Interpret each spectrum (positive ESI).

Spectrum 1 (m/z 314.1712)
moz 69.0702, RelativeIntensity 35
moz 70.0654, RelativeIntensity 307, id C4H8N+
moz 72.0810, RelativeIntensity 227, id C4H10N+
moz 84.0444, RelativeIntensity 42, id C4H6NO+
moz 84.0809, RelativeIntensity 159, id C5H10N+
moz 86.0965, RelativeIntensity 1000, id C5H12N+
moz 87.0998, RelativeIntensity 59
moz 98.0965, RelativeIntensity 28
moz 110.0713, RelativeIntensity 67, id C5H8N3+
moz 116.0707, RelativeIntensity 37
moz 120.0810, RelativeIntensity 79, id C8H10N+
moz 129.1024, RelativeIntensity 180, id C6H13N2O+
moz 132.1022, RelativeIntensity 293, id C6H14NO2+
moz 155.0815, RelativeIntensity 102, id C7H11N2O2+
moz 157.1334, RelativeIntensity 59, id C8H17N2O+
moz 169.1336, RelativeIntensity 33
moz 183.0767, RelativeIntensity 31
moz 215.1392, RelativeIntensity 40, id C10H19N2O3+ loss of C4H5NO2
What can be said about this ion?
Likely formula C14H23N3O5 ([M+H]+, ion C14H24N3O5+). Confidence 0.83. It comes off at 2.4 min.
Ranked candidates for C14H23N3O5 [M+H]+: CCC(C)C(NC(=O)C(C)NC(=O)C1CCC(=O)N1)C(=O)O (in silico): 8%; CC(C)CC(NC(=O)C(C)NC(=O)C1CCC(=O)N1)C(=O)O (in silico): 3%; none of these: 89%

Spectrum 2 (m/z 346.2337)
moz 56.0500, RelativeIntensity 28
moz 70.0654, RelativeIntensity 140, id C4H8N+
moz 72.0811, RelativeIntensity 56, id C4H10N+
moz 74.0603, RelativeIntensity 89, id C3H8NO+
moz 84.0445, RelativeIntensity 28
moz 84.0809, RelativeIntensity 68, id C5H10N+
moz 86.0965, RelativeIntensity 452, id C5H12N+
moz 101.0710, RelativeIntensity 160, id C4H9N2O+
moz 110.0714, RelativeIntensity 30
moz 120.0810, RelativeIntensity 66, id C8H10N+
moz 129.1026, RelativeIntensity 54, id C6H13N2O+
moz 132.1022, RelativeIntensity 56, id C6H14NO2+
moz 142.1229, RelativeIntensity 63, id C8H16NO+
moz 143.1182, RelativeIntensity 62, id C7H15N2O+
moz 187.1444, RelativeIntensity 1000, id C9H19N2O2+
moz 188.1478, RelativeIntensity 97
moz 215.1391, RelativeIntensity 202, id C10H19N2O3+
moz 233.0953, RelativeIntensity 28
What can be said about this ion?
Tentatively Thr-Leu-Ile, CCC(C)C(NC(=O)C(CC(C)C)NC(=O)C(N)C(C)O)C(=O)O or a related isomer (C16H31N3O5, [M+H]+). Confidence 0.52. It comes off at 2.5 min.
Ranked candidates for C16H31N3O5 [M+H]+: Thr-Ile-Ile, CCC(C)C(NC(=O)C(NC(=O)C(N)C(C)O)C(C)CC)C(=O)O: 13%; Thr-Ile-Leu, CCC(C)C(NC(=O)C(N)C(C)O)C(=O)NC(CC(C)C)C(=O)O: 7%; Thr-Leu-Ile, CCC(C)C(NC(=O)C(CC(C)C)NC(=O)C(N)C(C)O)C(=O)O: 5%; none of these: 75%

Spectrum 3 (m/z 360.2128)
moz 70.0654, RelativeIntensity 238, id C4H8N+
moz 72.0810, RelativeIntensity 105, id C4H10N+
moz 84.0809, RelativeIntensity 67, id C5H10N+
moz 86.0965, RelativeIntensity 1000, id C5H12N+
moz 87.0998, RelativeIntensity 53
moz 120.0809, RelativeIntensity 78, id C8H10N+
moz 129.1024, RelativeIntensity 75, id C6H13N2O+
moz 132.1021, RelativeIntensity 126, id C6H14NO2+
moz 143.1181, RelativeIntensity 49, id C7H15N2O+
moz 157.1335, RelativeIntensity 65, id C8H17N2O+
moz 169.1336, RelativeIntensity 122, id C9H17N2O+
moz 183.1131, RelativeIntensity 151, id C9H15N2O2+
moz 197.1288, RelativeIntensity 47, id C10H17N2O2+
moz 201.1237, RelativeIntensity 541, id C9H17N2O3+
moz 202.1276, RelativeIntensity 52
moz 203.1215, RelativeIntensity 95
moz 229.1182, RelativeIntensity 185, id C10H17N2O4+
moz 247.1288, RelativeIntensity 83, id C10H19N2O5+
Annotation?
Tentatively Leu-Asp-Ile, CCC(C)C(NC(=O)C(CC(=O)O)NC(=O)C(N)CC(C)C)C(=O)O or a related isomer (C16H29N3O6, [M+H]+). Confidence 0.51. It comes off at 2.6 min.

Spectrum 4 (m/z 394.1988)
moz 70.0654, RelativeIntensity 227, id C4H8N+
moz 72.0810, RelativeIntensity 480, id C4H10N+
moz 84.0809, RelativeIntensity 111, id C5H10N+
moz 86.0965, RelativeIntensity 1000, id C5H12N+
moz 110.0714, RelativeIntensity 81, id C5H8N3+
moz 120.0809, RelativeIntensity 198, id C8H10N+
moz 128.1072, RelativeIntensity 686, id C7H14NO+
moz 129.1026, RelativeIntensity 112, id C6H13N2O+
moz 129.1104, RelativeIntensity 105
moz 136.0760, RelativeIntensity 564, id C8H10NO+
moz 166.0864, RelativeIntensity 90, id C9H12NO2+
moz 201.1238, RelativeIntensity 118, id C9H17N2O3+
moz 217.1368, RelativeIntensity 115
moz 229.1184, RelativeIntensity 83, id C10H17N2O4+
moz 231.1701, RelativeIntensity 80, id C11H23N2O3+
moz 249.1596, RelativeIntensity 303, id C14H21N2O2+
moz 273.1808, RelativeIntensity 187, id C13H25N2O4+
moz 274.1840, RelativeIntensity 82
Best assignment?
Tentatively Glu-Val-Phe, CC(C)C(NC(=O)C(N)CCC(=O)O)C(=O)NC(Cc1ccccc1)C(=O)O or a related isomer (C19H27N3O6, [M+H]+). Confidence 0.51. It comes off at 2.5 min.

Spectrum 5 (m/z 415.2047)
moz 60.0448, RelativeIntensity 119, id C2H6NO+
moz 70.0654, RelativeIntensity 276, id C4H8N+
moz 72.0810, RelativeIntensity 278, id C4H10N+
moz 84.0808, RelativeIntensity 135, id C5H10N+
moz 86.0964, RelativeIntensity 1000, id C5H12N+
moz 120.0809, RelativeIntensity 100, id C8H10N+
moz 127.0867, RelativeIntensity 68, id C6H11N2O+
moz 129.1024, RelativeIntensity 161, id C6H13N2O+
moz 132.1021, RelativeIntensity 74, id C6H14NO2+
moz 136.0759, RelativeIntensity 147, id C8H10NO+
moz 143.1179, RelativeIntensity 69, id C7H15N2O+
moz 171.0765, RelativeIntensity 87, id C7H11N2O3+
moz 185.1651, RelativeIntensity 67, id C10H21N2O+
moz 197.0922, RelativeIntensity 127, id C9H13N2O3+
moz 199.1809, RelativeIntensity 95, id C11H23N2O+
moz 223.1072, RelativeIntensity 69, id C11H15N2O3+
moz 227.1752, RelativeIntensity 75, id C12H23N2O2+
moz 295.1625, RelativeIntensity 319, id C13H24N2NaO4+
Best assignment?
Likely formula C17H32N2O8 ([M+Na]+, ion C17H32N2NaO8+). This ion alone may not settle the call. Confidence 0.72. It comes off at 2.6 min.

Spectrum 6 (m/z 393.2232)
moz 70.0654, RelativeIntensity 323, id C4H8N+
moz 72.0810, RelativeIntensity 301, id C4H10N+
moz 84.0808, RelativeIntensity 124, id C5H10N+
moz 86.0965, RelativeIntensity 1000, id C5H12N+
moz 120.0809, RelativeIntensity 217, id C8H10N+
moz 128.1071, RelativeIntensity 812, id C7H14NO+
moz 129.1024, RelativeIntensity 138, id C6H13N2O+
moz 136.0759, RelativeIntensity 391, id C8H10NO+
moz 159.1127, RelativeIntensity 147, id C7H15N2O2+
moz 160.1160, RelativeIntensity 94
moz 166.0863, RelativeIntensity 140, id C9H12NO2+
moz 169.1334, RelativeIntensity 101, id C9H17N2O+
moz 188.0707, RelativeIntensity 130, id C11H10NO2+
moz 189.0742, RelativeIntensity 151
moz 231.1702, RelativeIntensity 115, id C11H23N2O3+
moz 249.1597, RelativeIntensity 76, id C14H21N2O2+
moz 273.1806, RelativeIntensity 350, id C13H25N2O4+
moz 282.1422, RelativeIntensity 173
Best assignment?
Likely formula C17H32N2O8 ([M+H]+, ion C17H33N2O8+). This scan alone may not settle the call. Confidence 0.80. It comes off at 2.5 min.

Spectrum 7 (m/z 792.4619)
moz 68.0499, RelativeIntensity 39
moz 70.0654, RelativeIntensity 1000, id C4H8N+
moz 72.0810, RelativeIntensity 145, id C4H10N+
moz 84.0444, RelativeIntensity 115, id C4H6NO+
moz 84.0809, RelativeIntensity 193, id C5H10N+
moz 86.0601, RelativeIntensity 263, id C4H8NO+
moz 86.0965, RelativeIntensity 374, id C5H12N+
moz 110.0714, RelativeIntensity 79, id C5H8N3+
moz 120.0809, RelativeIntensity 96, id C8H10N+
moz 124.0871, RelativeIntensity 234, id C6H10N3+
moz 127.0868, RelativeIntensity 80, id C6H11N2O+
moz 129.1024, RelativeIntensity 139, id C6H13N2O+
moz 136.0760, RelativeIntensity 65, id C8H10NO+
moz 143.0816, RelativeIntensity 99, id C6H11N2O2+
moz 155.0816, RelativeIntensity 61, id C7H11N2O2+
moz 171.0762, RelativeIntensity 133, id C7H11N2O3+
moz 183.1497, RelativeIntensity 55, id C10H19N2O+
moz 209.1032, RelativeIntensity 53, id C9H13N4O2+
Identity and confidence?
Likely formula C37H58N8O10 ([M+NH4]+, ion C37H62N9O10+). Confidence 0.75. It comes off at 2.6 min.

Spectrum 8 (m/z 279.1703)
moz 86.0965, RelativeIntensity 1000, id C5H12N+
moz 87.0998, RelativeIntensity 55
moz 120.0809, RelativeIntensity 329, id C8H10N+
moz 121.0842, RelativeIntensity 38
moz 166.0863, RelativeIntensity 119, id C9H12NO2+
moz 279.1701, RelativeIntensity 38, id precursor
What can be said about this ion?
Tentatively H-Leu-Phe-OH, CC(C)CC(N)C(=O)NC(Cc1ccccc1)C(=O)O or a related isomer (C15H22N2O3, [M+H]+). Confidence 0.53. It comes off at 2.6 min.
Ranked candidates for C15H22N2O3 [M+H]+: H-Leu-Phe-OH, CC(C)CC(N)C(=O)NC(Cc1ccccc1)C(=O)O: 53%; H-Ile-Phe, CCC(C)C(N)C(=O)NC(Cc1ccccc1)C(=O)O: 6%; none of these: 41%

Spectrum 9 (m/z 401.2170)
moz 70.0654, RelativeIntensity 391, id C4H8N+
moz 72.0810, RelativeIntensity 268, id C4H10N+
moz 84.0808, RelativeIntensity 153, id C5H10N+
moz 86.0965, RelativeIntensity 1000, id C5H12N+
moz 116.0707, RelativeIntensity 321, id C5H10NO2+
moz 120.0810, RelativeIntensity 111, id C8H10N+
moz 127.0867, RelativeIntensity 106, id C6H11N2O+
moz 129.1024, RelativeIntensity 171, id C6H13N2O+
moz 130.0653, RelativeIntensity 138, id C9H8N+
moz 132.1020, RelativeIntensity 87, id C6H14NO2+
moz 159.0916, RelativeIntensity 214, id C10H11N2+
moz 186.1281, RelativeIntensity 133, id C13H16N+
moz 187.0867, RelativeIntensity 128, id C11H11N2O+
moz 188.0709, RelativeIntensity 115, id C11H10NO2+
moz 213.1386, RelativeIntensity 87, id C14H17N2+
moz 241.1333, RelativeIntensity 220, id C15H17N2O+
moz 258.1599, RelativeIntensity 512, id C15H20N3O+
moz 286.1544, RelativeIntensity 125, id C16H20N3O2+
Annotation?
Likely CC(C)C(NC(=O)C(N)Cc1c[nH]c2ccccc12)C(=O)N1CCCC1C(=O)O or a close isomer (C21H28N4O4, [M+H]+). Confidence 0.74. It comes off at 2.6 min.
Ranked candidates for C21H28N4O4 [M+H]+: CC(C)C(NC(=O)C(N)Cc1c[nH]c2ccccc12)C(=O)N1CCCC1C(=O)O: 74%; none of these: 26%

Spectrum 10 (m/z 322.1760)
moz 70.0654, RelativeIntensity 78, id C4H8N+
moz 72.0810, RelativeIntensity 401, id C4H10N+
moz 73.0844, RelativeIntensity 20
moz 84.0809, RelativeIntensity 44, id C5H10N+
moz 86.0965, RelativeIntensity 105, id C5H12N+
moz 120.0809, RelativeIntensity 426, id C8H10N+
moz 121.0842, RelativeIntensity 32
moz 129.1024, RelativeIntensity 1000, id C6H13N2O+
moz 130.1058, RelativeIntensity 78
moz 157.0971, RelativeIntensity 172, id C7H13N2O2+
moz 166.0863, RelativeIntensity 348, id C9H12NO2+
moz 167.0895, RelativeIntensity 33
moz 211.1054, RelativeIntensity 30
moz 223.1076, RelativeIntensity 21
Which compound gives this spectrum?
Tentatively Val-Gly-Phe, CC(C)C(N)C(=O)NCC(=O)NC(Cc1ccccc1)C(=O)O or a related isomer (C16H23N3O4, [M+H]+). Confidence 0.68. It comes off at 2.4 min.
Ranked candidates for C16H23N3O4 [M+H]+: Val-Gly-Phe, CC(C)C(N)C(=O)NCC(=O)NC(Cc1ccccc1)C(=O)O: 68%; none of these: 32%

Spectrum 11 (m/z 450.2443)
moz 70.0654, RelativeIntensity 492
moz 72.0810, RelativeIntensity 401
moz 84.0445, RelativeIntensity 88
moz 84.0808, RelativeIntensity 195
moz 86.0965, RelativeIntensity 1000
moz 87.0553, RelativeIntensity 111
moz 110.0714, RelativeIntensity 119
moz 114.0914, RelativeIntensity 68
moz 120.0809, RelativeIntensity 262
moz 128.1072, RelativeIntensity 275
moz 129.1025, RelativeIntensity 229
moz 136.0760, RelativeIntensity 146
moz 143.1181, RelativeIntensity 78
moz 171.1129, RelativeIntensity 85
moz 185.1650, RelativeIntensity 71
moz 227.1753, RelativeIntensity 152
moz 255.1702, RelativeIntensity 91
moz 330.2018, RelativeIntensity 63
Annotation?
By mass alone: 171.1129 C8H15N2O2+, 143.1181 C7H15N2O+, 136.0760 C8H10NO+, 129.1025 C6H13N2O+, 128.1072 C7H14NO+, 120.0809 C8H10N+, 114.0914 C6H12NO+, 110.0714 C5H8N3+, 87.0553 C3H7N2O+, 86.0965 C5H12N+, 84.0808 C5H10N+, 84.0445 C4H6NO+, 72.0810 C4H10N+, 70.0654 C4H8N+. Often a marker: 120.0809 (phenylalanine immonium), 86.0965 (leucine or isoleucine immonium), 84.0808 (lysine or pipecolate immonium); isomers are possible. Candidate ion formulas, none certain: C19H36N3O9+ (score 0.27, explains 100%). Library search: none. It comes off at 2.5 min.

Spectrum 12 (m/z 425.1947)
moz 70.0654, RelativeIntensity 773, id C4H8N+
moz 72.0810, RelativeIntensity 246, id C4H10N+
moz 84.0808, RelativeIntensity 141, id C5H10N+
moz 86.0964, RelativeIntensity 1000, id C5H12N+
moz 116.0707, RelativeIntensity 266, id C5H10NO2+
moz 120.0809, RelativeIntensity 260, id C8H10N+
moz 128.1071, RelativeIntensity 902, id C7H14NO+
moz 129.1023, RelativeIntensity 139, id C6H13N2O+
moz 136.0759, RelativeIntensity 310, id C8H10NO+
moz 150.0583, RelativeIntensity 159, id C5H12NO2S+
moz 169.1335, RelativeIntensity 247, id C9H17N2O+
moz 183.1495, RelativeIntensity 184, id C10H19N2O+
moz 197.1288, RelativeIntensity 299, id C10H17N2O2+
moz 211.1442, RelativeIntensity 180, id C11H19N2O2+
moz 229.1546, RelativeIntensity 96, id C11H21N2O3+
moz 249.1596, RelativeIntensity 109, id C14H21N2O2+
moz 305.1527, RelativeIntensity 285, id C13H25N2O4S+
moz 310.2125, RelativeIntensity 118
Which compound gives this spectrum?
Likely formula C17H32N2O8S ([M+H]+, ion C17H33N2O8S+). Confidence 0.77. It comes off at 2.6 min.

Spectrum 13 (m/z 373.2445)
moz 69.0701, RelativeIntensity 35
moz 84.0444, RelativeIntensity 23
moz 86.0964, RelativeIntensity 1000, id C5H12N+
moz 87.0998, RelativeIntensity 56
moz 131.1181, RelativeIntensity 188, id C6H15N2O+
moz 132.1021, RelativeIntensity 45, id C6H14NO2+
moz 197.1287, RelativeIntensity 58, id C10H17N2O2+
moz 208.0969, RelativeIntensity 38
moz 215.1389, RelativeIntensity 30
moz 225.1232, RelativeIntensity 86, id C11H17N2O3+
moz 242.1497, RelativeIntensity 298, id C11H20N3O3+
moz 243.1337, RelativeIntensity 99, id C11H19N2O4+
moz 243.1530, RelativeIntensity 41
moz 260.1602, RelativeIntensity 40
Best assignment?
Tentatively Gln-Leu-Ile, CCC(C)C(NC(=O)C(CC(C)C)NC(=O)C(N)CCC(N)=O)C(=O)O or a related isomer (C17H32N4O5, [M+H]+). Confidence 0.51. It comes off at 2.6 min.

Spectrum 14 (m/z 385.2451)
moz 70.0654, RelativeIntensity 1000, id C4H8N+
moz 71.0688, RelativeIntensity 50
moz 72.0811, RelativeIntensity 322, id C4H10N+
moz 84.0809, RelativeIntensity 109, id C5H10N+
moz 86.0965, RelativeIntensity 437, id C5H12N+
moz 110.0714, RelativeIntensity 85, id C5H8N3+
moz 116.0708, RelativeIntensity 75, id C5H10NO2+
moz 120.0810, RelativeIntensity 89, id C8H10N+
moz 127.0869, RelativeIntensity 51, id C6H11N2O+
moz 129.1025, RelativeIntensity 153, id C6H13N2O+
moz 155.0816, RelativeIntensity 181, id C7H11N2O2+
moz 169.1336, RelativeIntensity 121, id C9H17N2O+
moz 189.1236, RelativeIntensity 49, id C8H17N2O3+
moz 197.1289, RelativeIntensity 83, id C10H17N2O2+
moz 229.1546, RelativeIntensity 55, id C11H21N2O3+
moz 286.1761, RelativeIntensity 445, id C13H24N3O4+ loss of C5H9NO
moz 287.1798, RelativeIntensity 71
moz 385.2445, RelativeIntensity 146, id precursor
Annotation?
Likely formula C18H32N4O5 ([M+H]+, ion C18H33N4O5+). Confidence 0.86. It comes off at 2.5 min.

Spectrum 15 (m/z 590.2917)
moz 70.0654, RelativeIntensity 1000, id C4H8N+
moz 72.0810, RelativeIntensity 125, id C4H10N+
moz 84.0444, RelativeIntensity 40, id C4H6NO+
moz 84.0808, RelativeIntensity 72, id C5H10N+
moz 86.0600, RelativeIntensity 48, id C4H8NO+
moz 86.0964, RelativeIntensity 255, id C5H12N+
moz 110.0713, RelativeIntensity 41, id C5H8N3+
moz 116.0707, RelativeIntensity 46, id C5H10NO2+
moz 120.0809, RelativeIntensity 100, id C8H10N+
moz 127.0867, RelativeIntensity 342, id C6H11N2O+
moz 129.1024, RelativeIntensity 160, id C6H13N2O+
moz 136.0760, RelativeIntensity 52, id C8H10NO+
moz 155.0815, RelativeIntensity 293, id C7H11N2O2+
moz 166.0862, RelativeIntensity 87, id C9H12NO2+
moz 212.1030, RelativeIntensity 156, id C9H14N3O3+
moz 269.1241, RelativeIntensity 97
moz 377.1815, RelativeIntensity 155, id C18H25N4O5+
moz 434.2032, RelativeIntensity 109, id C20H28N5O6+
Annotation?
Best ion formula, uncertain: C27H40N7O8+. Confidence 0.55. It comes off at 2.6 min.

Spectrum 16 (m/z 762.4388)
moz 68.0498, RelativeIntensity 38
moz 70.0654, RelativeIntensity 1000, id C4H8N+
moz 72.0810, RelativeIntensity 169, id C4H10N+
moz 84.0446, RelativeIntensity 84, id C4H6NO+
moz 84.0808, RelativeIntensity 187, id C5H10N+
moz 86.0601, RelativeIntensity 182, id C4H8NO+
moz 86.0964, RelativeIntensity 310, id C5H12N+
moz 110.0715, RelativeIntensity 65, id C5H8N3+
moz 120.0809, RelativeIntensity 135, id C8H10N+
moz 127.0868, RelativeIntensity 90, id C6H11N2O+
moz 129.1024, RelativeIntensity 309, id C6H13N2O+
moz 136.0763, RelativeIntensity 81, id C8H10NO+
moz 143.0815, RelativeIntensity 86, id C6H11N2O2+
moz 155.0815, RelativeIntensity 108, id C7H11N2O2+
moz 171.0765, RelativeIntensity 101, id C7H11N2O3+
moz 183.1494, RelativeIntensity 122, id C10H19N2O+
moz 211.1445, RelativeIntensity 38
moz 358.1977, RelativeIntensity 56
Which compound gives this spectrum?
Best ion formula, uncertain: C37H60N7O10+. Confidence 0.78. It comes off at 2.5 min.

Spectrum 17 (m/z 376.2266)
moz 70.0654, RelativeIntensity 83, id C4H8N+
moz 72.0810, RelativeIntensity 104, id C4H10N+
moz 84.0808, RelativeIntensity 43, id C5H10N+
moz 86.0964, RelativeIntensity 1000, id C5H12N+
moz 87.0998, RelativeIntensity 91
moz 116.0707, RelativeIntensity 56, id C5H10NO2+
moz 120.0809, RelativeIntensity 92, id C8H10N+
moz 129.1023, RelativeIntensity 33
moz 143.1180, RelativeIntensity 75, id C7H15N2O+
moz 150.0584, RelativeIntensity 36
moz 188.0708, RelativeIntensity 129, id C11H10NO2+
moz 189.0741, RelativeIntensity 40
moz 199.1808, RelativeIntensity 330, id C11H23N2O+
moz 200.1842, RelativeIntensity 45
moz 205.0973, RelativeIntensity 58, id C11H13N2O2+
moz 227.1752, RelativeIntensity 94, id C12H23N2O2+
moz 244.1377, RelativeIntensity 26
moz 263.1421, RelativeIntensity 36
Identity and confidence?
Tentatively Leu-Ile-Met, CCC(C)C(NC(=O)C(N)CC(C)C)C(=O)NC(CCSC)C(=O)O or a related isomer (C17H33N3O4S, [M+H]+). Confidence 0.52. It comes off at 2.6 min.

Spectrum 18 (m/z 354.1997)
moz 60.0448, RelativeIntensity 135, id C2H6NO+
moz 70.0654, RelativeIntensity 101, id C4H8N+
moz 72.0810, RelativeIntensity 59, id C4H10N+
moz 84.0444, RelativeIntensity 131, id C4H6NO+
moz 84.0808, RelativeIntensity 258, id C5H10N+
moz 86.0965, RelativeIntensity 334, id C5H12N+
moz 103.0542, RelativeIntensity 45, id C8H7+
moz 110.0714, RelativeIntensity 677, id C5H8N3+
moz 120.0809, RelativeIntensity 1000, id C8H10N+
moz 121.0841, RelativeIntensity 48
moz 129.1024, RelativeIntensity 355, id C6H13N2O+
moz 130.0654, RelativeIntensity 54, id C9H8N+
moz 132.0810, RelativeIntensity 45, id C9H10N+
moz 159.0916, RelativeIntensity 163, id C10H11N2+
moz 166.0862, RelativeIntensity 156, id C9H12NO2+
moz 240.1341, RelativeIntensity 71, id C11H18N3O3+
moz 241.1156, RelativeIntensity 104, id C9H18N2NaO4+
moz 354.1998, RelativeIntensity 203, id precursor
Which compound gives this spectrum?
Likely formula C15H29N3O5 ([M+Na]+, ion C15H29N3NaO5+). Confidence 0.81. It comes off at 2.5 min.

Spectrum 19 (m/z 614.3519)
moz 70.0654, RelativeIntensity 1000, id C4H8N+
moz 72.0810, RelativeIntensity 459, id C4H10N+
moz 74.0602, RelativeIntensity 106, id C3H8NO+
moz 84.0444, RelativeIntensity 81, id C4H6NO+
moz 84.0808, RelativeIntensity 170, id C5H10N+
moz 86.0600, RelativeIntensity 103, id C4H8NO+
moz 86.0964, RelativeIntensity 494, id C5H12N+
moz 127.0866, RelativeIntensity 97, id C6H11N2O+
moz 129.1024, RelativeIntensity 237, id C6H13N2O+
moz 132.1021, RelativeIntensity 83, id C6H14NO2+
moz 155.0814, RelativeIntensity 285, id C7H11N2O2+
moz 215.1391, RelativeIntensity 124, id C10H19N2O3+
moz 256.1290, RelativeIntensity 156, id C11H18N3O4+
moz 272.1603, RelativeIntensity 105, id C12H22N3O4+
moz 338.2042, RelativeIntensity 92, id C12H28N5O6+
moz 369.2133, RelativeIntensity 140
moz 387.2233, RelativeIntensity 358, id C17H31N4O6+
moz 388.2263, RelativeIntensity 104
Identity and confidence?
Likely formula C27H47N7O9 ([M+H]+, ion C27H48N7O9+). Confidence 0.78. It comes off at 2.6 min.

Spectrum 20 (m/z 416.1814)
moz 70.0654, RelativeIntensity 420, id C4H8N+
moz 72.0810, RelativeIntensity 310, id C4H10N+
moz 84.0808, RelativeIntensity 165, id C5H10N+
moz 86.0965, RelativeIntensity 1000, id C5H12N+
moz 110.0714, RelativeIntensity 99, id C5H8N3+
moz 116.0707, RelativeIntensity 65, id C5H10NO2+
moz 120.0809, RelativeIntensity 160, id C8H10N+
moz 129.1024, RelativeIntensity 200, id C6H13N2O+
moz 136.0760, RelativeIntensity 324, id C8H10NO+
moz 159.1129, RelativeIntensity 83, id C7H15N2O2+
moz 166.0862, RelativeIntensity 77, id C9H12NO2+
moz 187.1080, RelativeIntensity 51, id C8H15N2O3+
moz 189.1234, RelativeIntensity 54, id C8H17N2O3+
moz 199.1808, RelativeIntensity 88
moz 223.1078, RelativeIntensity 135, id C11H15N2O3+
moz 229.1546, RelativeIntensity 57, id C11H21N2O3+
moz 295.1627, RelativeIntensity 227
moz 296.1662, RelativeIntensity 60
Which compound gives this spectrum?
Tentatively Tyr-Ser-Phe, NC(Cc1ccc(O)cc1)C(=O)NC(CO)C(=O)NC(Cc1ccccc1)C(=O)O or a related isomer (C21H25N3O6, [M+H]+). Confidence 0.52. It comes off at 2.6 min.
Ranked candidates for C21H25N3O6 [M+H]+: Tyr-Ser-Phe, NC(Cc1ccc(O)cc1)C(=O)NC(CO)C(=O)NC(Cc1ccccc1)C(=O)O: 23%; Ser-Tyr-Phe, NC(CO)C(=O)NC(Cc1ccc(O)cc1)C(=O)NC(Cc1ccccc1)C(=O)O: 5%; none of these: 72%

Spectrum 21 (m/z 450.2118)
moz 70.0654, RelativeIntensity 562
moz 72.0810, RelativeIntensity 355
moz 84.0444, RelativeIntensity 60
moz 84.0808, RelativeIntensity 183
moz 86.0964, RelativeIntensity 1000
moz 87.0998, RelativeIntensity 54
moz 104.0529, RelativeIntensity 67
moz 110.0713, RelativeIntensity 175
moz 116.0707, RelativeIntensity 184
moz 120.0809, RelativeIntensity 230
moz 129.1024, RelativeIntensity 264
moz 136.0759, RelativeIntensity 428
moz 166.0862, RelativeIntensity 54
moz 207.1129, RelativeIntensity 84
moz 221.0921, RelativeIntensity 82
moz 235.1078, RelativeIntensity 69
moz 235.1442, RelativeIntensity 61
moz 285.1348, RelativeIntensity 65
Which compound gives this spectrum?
By mass alone: 136.0759 C8H10NO+, 129.1024 C6H13N2O+, 120.0809 C8H10N+, 116.0707 C5H10NO2+, 110.0713 C5H8N3+, 86.0964 C5H12N+, 84.0808 C5H10N+, 84.0444 C4H6NO+, 72.0810 C4H10N+, 70.0654 C4H8N+. Often a marker: 136.0759 (tyrosine immonium), 120.0809 (phenylalanine immonium), 110.0713 (histidine immonium); isomers are possible. Formula: undetermined. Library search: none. It comes off at 2.6 min.

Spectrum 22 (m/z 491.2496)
moz 70.0654, RelativeIntensity 1000, id C4H8N+
moz 71.0687, RelativeIntensity 52
moz 72.0810, RelativeIntensity 268, id C4H10N+
moz 84.0444, RelativeIntensity 62, id C4H6NO+
moz 84.0809, RelativeIntensity 98, id C5H10N+
moz 86.0965, RelativeIntensity 440, id C5H12N+
moz 90.0550, RelativeIntensity 45, id C3H8NO2+
moz 110.0713, RelativeIntensity 76, id C5H8N3+
moz 120.0809, RelativeIntensity 177, id C8H10N+
moz 127.0869, RelativeIntensity 46, id C6H11N2O+
moz 129.1024, RelativeIntensity 141, id C6H13N2O+
moz 136.0759, RelativeIntensity 63, id C8H10NO+
moz 155.0816, RelativeIntensity 131, id C7H11N2O2+
moz 217.1335, RelativeIntensity 135, id C13H17N2O+
moz 226.1185, RelativeIntensity 134, id C10H16N3O3+
moz 245.1281, RelativeIntensity 72, id C14H17N2O2+
moz 263.1386, RelativeIntensity 75, id C14H19N2O3+
moz 339.2024, RelativeIntensity 47, id C16H27N4O4+
Identity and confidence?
Best ion formula, uncertain: C24H35N4O7+. Confidence 0.67. It comes off at 2.6 min.

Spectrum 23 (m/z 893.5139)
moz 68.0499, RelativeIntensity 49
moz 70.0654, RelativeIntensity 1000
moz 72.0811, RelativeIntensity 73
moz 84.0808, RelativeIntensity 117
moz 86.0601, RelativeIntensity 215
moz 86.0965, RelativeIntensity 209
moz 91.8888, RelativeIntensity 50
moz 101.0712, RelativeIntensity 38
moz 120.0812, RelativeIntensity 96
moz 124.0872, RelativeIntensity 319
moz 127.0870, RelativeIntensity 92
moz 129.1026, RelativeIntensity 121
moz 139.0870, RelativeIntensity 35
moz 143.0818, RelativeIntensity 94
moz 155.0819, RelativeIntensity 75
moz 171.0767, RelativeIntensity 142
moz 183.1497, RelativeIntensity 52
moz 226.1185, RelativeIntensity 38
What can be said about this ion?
By mass alone: 171.0767 C7H11N2O3+, 155.0819 C7H11N2O2+, 143.0818 C6H11N2O2+, 129.1026 C6H13N2O+, 127.0870 C6H11N2O+, 124.0872 C6H10N3+, 120.0812 C8H10N+, 86.0965 C5H12N+, 86.0601 C4H8NO+, 84.0808 C5H10N+, 72.0811 C4H10N+, 70.0654 C4H8N+. Often a marker: 86.0965 (leucine or isoleucine immonium), 70.0654 (proline immonium); isomers are possible. Formula: undetermined. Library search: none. It comes off at 2.5 min.

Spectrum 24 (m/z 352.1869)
moz 60.0448, RelativeIntensity 105, id C2H6NO+
moz 70.0654, RelativeIntensity 180, id C4H8N+
moz 72.0810, RelativeIntensity 760, id C4H10N+
moz 84.0808, RelativeIntensity 84, id C5H10N+
moz 86.0965, RelativeIntensity 312, id C5H12N+
moz 87.0553, RelativeIntensity 73, id C3H7N2O+
moz 114.0915, RelativeIntensity 81, id C6H12NO+
moz 120.0809, RelativeIntensity 349, id C8H10N+
moz 129.1024, RelativeIntensity 98, id C6H13N2O+
moz 136.0760, RelativeIntensity 504, id C8H10NO+
moz 159.1127, RelativeIntensity 1000, id C7H15N2O2+
moz 160.1160, RelativeIntensity 75
moz 166.0863, RelativeIntensity 398, id C9H12NO2+
moz 187.1079, RelativeIntensity 341, id C8H15N2O3+
moz 193.0975, RelativeIntensity 71, id C10H13N2O2+
moz 239.1363, RelativeIntensity 107
moz 253.1181, RelativeIntensity 242, id C12H17N2O4+ loss of C5H9NO
moz 253.1521, RelativeIntensity 69
Annotation?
Tentatively Val-Ser-Phe, CC(C)C(N)C(=O)NC(CO)C(=O)NC(Cc1ccccc1)C(=O)O or a related isomer (C17H25N3O5, [M+H]+). Likely class: Polypeptides. Confidence 0.70. It comes off at 2.4 min.
Ranked candidates for C17H25N3O5 [M+H]+: Val-Ser-Phe, CC(C)C(N)C(=O)NC(CO)C(=O)NC(Cc1ccccc1)C(=O)O: 70%; Ser-Val-Phe, CC(C)C(NC(=O)C(N)CO)C(=O)NC(Cc1ccccc1)C(=O)O: 4%; none of these: 26%

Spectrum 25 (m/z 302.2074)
moz 69.0701, RelativeIntensity 37
moz 75.0555, RelativeIntensity 144, id C2H7N2O+
moz 86.0965, RelativeIntensity 955, id C5H12N+
moz 87.0998, RelativeIntensity 50
moz 132.1021, RelativeIntensity 137, id C6H14NO2+
moz 143.1180, RelativeIntensity 1000, id C7H15N2O+
moz 144.1212, RelativeIntensity 81
moz 171.1128, RelativeIntensity 208, id C8H15N2O2+
moz 172.1161, RelativeIntensity 20
moz 189.1235, RelativeIntensity 57, id C8H17N2O3+
What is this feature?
Tentatively Gly-Leu-Ile, CCC(C)C(NC(=O)C(CC(C)C)NC(=O)CN)C(=O)O or a related isomer (C14H27N3O4, [M+H]+). Confidence 0.50. It comes off at 2.5 min.
Ranked candidates for C14H27N3O4 [M+H]+: Gly-Ile-Ile, CCC(C)C(NC(=O)C(NC(=O)CN)C(C)CC)C(=O)O: 17%; Gly-Leu-Ile, CCC(C)C(NC(=O)C(CC(C)C)NC(=O)CN)C(=O)O: 5%; Gly-Ile-Leu, CCC(C)C(NC(=O)CN)C(=O)NC(CC(C)C)C(=O)O: 4%; none of these: 74%

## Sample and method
Organism or sample type: Clostridium sporogenes
Mass spectrometer: Q Exactive
Study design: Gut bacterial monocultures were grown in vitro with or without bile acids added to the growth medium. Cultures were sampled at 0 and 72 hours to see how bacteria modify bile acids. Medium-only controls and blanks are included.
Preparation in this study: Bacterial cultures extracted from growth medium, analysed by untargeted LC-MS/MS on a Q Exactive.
Strain: G000007625 | Clostridium sporogenes ATCC 15579
Material: bacterial culture
Treatment: bile acids added
Time: 0 h
Title: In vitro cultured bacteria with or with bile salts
